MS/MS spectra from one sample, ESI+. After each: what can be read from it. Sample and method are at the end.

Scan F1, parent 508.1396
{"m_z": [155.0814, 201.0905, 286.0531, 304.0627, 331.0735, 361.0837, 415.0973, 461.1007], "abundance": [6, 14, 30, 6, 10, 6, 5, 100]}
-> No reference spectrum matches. Candidate ion formulas, none certain: C22H26N3O9S+, score 0.11. Eluted at 4.8 min.

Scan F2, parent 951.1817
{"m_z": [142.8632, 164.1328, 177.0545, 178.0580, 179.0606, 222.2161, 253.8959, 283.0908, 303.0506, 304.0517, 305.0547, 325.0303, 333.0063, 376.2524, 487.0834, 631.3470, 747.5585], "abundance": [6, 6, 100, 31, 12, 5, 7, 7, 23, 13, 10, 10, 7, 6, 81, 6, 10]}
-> Ion formula C42H40NaO24+; adduct and structure open. This scan alone may not settle the call. Confidence 0.95. Eluted at 4.6 min.
Assigned peaks: 177.0545: C10H9O3+; 303.0506: C15H11O7+; 333.0063: C9H10NaO12+

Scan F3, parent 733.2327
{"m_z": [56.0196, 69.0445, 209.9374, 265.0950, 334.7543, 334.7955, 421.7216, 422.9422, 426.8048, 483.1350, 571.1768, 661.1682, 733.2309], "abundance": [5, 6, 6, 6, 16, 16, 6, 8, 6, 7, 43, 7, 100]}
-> Ion formula probably C33H42NaO17+. Eluted at 4.3 min.

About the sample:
Source: Hemerocallis
Acquired on: Orbitrap Fusion
Setting: botanical garden, adult live plants
Material: leaf
Study: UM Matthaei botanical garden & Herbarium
